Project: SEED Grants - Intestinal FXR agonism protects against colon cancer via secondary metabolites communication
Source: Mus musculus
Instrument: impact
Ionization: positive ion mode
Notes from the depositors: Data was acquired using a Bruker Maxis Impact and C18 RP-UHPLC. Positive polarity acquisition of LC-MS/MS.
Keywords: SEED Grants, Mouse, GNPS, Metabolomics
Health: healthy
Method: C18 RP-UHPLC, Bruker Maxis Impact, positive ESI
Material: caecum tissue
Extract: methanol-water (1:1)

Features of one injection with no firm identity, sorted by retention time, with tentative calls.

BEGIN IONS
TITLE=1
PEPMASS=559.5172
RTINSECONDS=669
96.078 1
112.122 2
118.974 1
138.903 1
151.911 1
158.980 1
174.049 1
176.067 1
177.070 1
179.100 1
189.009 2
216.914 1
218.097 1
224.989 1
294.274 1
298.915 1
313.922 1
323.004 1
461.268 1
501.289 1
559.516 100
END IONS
Ion formula C34H68N2NaO2+; adduct and structure open. Another ion of the same compound would help confirm this.

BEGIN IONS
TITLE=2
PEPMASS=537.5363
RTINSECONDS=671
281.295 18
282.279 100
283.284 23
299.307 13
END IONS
Ion C34H69N2O2+, likely [M+H]+ of C34H68N2O2; structure open. This scan alone may not settle the call.
Possible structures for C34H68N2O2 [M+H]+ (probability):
  N-[2-(hexadecanoylamino)ethyl]hexadecanamide, CCCCCCCCCCCCCCCC(=O)NCCNC(=O)CCCCCCCCCCCCCCC (0.45)
  something else (0.55)
Peak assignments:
  282.279 = C18H36NO+
  281.295 = C18H37N2+

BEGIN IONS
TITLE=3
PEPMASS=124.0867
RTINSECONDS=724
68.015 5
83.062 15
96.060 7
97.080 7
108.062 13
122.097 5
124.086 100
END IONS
Ion formula probably C6H10N3+.

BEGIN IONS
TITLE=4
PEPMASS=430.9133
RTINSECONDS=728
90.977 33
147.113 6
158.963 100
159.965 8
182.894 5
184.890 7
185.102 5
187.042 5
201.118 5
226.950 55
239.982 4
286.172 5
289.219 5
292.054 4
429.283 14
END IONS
Reads as salt cluster ion (C6H6O12Na7+).

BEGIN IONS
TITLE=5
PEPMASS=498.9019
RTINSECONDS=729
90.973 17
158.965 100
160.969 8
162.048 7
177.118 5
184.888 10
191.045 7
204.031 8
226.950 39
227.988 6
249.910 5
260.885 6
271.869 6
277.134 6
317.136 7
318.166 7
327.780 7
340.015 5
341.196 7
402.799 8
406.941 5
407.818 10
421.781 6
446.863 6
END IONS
Likely inorganic or metal-containing ion.

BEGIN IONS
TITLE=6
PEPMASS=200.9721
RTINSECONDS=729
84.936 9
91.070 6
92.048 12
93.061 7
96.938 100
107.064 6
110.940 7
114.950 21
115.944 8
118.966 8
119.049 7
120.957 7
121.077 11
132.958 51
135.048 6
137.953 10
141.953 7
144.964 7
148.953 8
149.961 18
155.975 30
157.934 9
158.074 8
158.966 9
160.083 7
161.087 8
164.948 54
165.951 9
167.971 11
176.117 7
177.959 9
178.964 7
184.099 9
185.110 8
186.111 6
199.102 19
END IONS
Likely inorganic or metal-containing ion.

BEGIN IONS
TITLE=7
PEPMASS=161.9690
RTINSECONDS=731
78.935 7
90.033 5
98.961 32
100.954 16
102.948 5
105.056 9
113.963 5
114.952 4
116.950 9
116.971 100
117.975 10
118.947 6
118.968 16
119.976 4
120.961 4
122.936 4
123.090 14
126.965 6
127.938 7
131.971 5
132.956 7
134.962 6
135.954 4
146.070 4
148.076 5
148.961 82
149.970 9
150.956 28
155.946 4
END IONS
Likely inorganic or metal-containing ion.

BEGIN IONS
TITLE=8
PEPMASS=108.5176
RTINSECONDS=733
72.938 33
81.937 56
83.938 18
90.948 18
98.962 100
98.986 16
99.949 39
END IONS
Likely inorganic or metal-containing ion.

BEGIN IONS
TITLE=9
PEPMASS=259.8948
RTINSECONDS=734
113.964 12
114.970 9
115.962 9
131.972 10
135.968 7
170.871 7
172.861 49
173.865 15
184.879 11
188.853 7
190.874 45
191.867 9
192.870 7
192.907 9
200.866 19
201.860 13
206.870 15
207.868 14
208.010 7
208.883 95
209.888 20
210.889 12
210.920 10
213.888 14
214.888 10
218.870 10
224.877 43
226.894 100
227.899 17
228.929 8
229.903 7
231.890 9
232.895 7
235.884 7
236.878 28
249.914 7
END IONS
Likely inorganic or metal-containing ion.

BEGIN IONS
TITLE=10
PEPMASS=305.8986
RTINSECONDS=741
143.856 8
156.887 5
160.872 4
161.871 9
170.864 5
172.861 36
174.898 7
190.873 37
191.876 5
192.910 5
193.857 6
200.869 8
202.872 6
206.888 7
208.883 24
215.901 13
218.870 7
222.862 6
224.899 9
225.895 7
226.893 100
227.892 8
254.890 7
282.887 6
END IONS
Likely inorganic or metal-containing ion.

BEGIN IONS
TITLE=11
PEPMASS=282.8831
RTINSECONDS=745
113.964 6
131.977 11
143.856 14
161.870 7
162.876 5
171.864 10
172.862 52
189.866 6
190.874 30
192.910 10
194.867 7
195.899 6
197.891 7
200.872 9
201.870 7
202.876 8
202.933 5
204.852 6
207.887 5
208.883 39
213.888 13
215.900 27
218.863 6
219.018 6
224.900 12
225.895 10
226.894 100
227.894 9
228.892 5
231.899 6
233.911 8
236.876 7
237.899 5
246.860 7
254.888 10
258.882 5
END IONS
Likely inorganic or metal-containing ion.

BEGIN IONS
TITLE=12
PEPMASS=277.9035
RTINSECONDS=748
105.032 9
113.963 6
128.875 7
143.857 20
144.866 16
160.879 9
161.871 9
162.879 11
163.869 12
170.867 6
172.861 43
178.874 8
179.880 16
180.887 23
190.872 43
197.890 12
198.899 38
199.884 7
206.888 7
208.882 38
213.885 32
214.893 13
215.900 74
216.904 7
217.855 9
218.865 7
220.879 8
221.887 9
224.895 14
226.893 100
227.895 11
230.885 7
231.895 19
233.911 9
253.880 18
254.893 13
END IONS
Likely inorganic or metal-containing ion.

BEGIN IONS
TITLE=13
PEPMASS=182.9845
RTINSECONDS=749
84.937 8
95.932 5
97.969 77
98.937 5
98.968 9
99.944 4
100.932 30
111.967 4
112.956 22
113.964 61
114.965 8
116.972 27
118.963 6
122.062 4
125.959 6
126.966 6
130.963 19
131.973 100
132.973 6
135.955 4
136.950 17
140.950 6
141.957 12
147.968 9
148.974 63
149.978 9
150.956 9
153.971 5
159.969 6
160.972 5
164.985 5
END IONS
Likely inorganic or metal-containing ion.
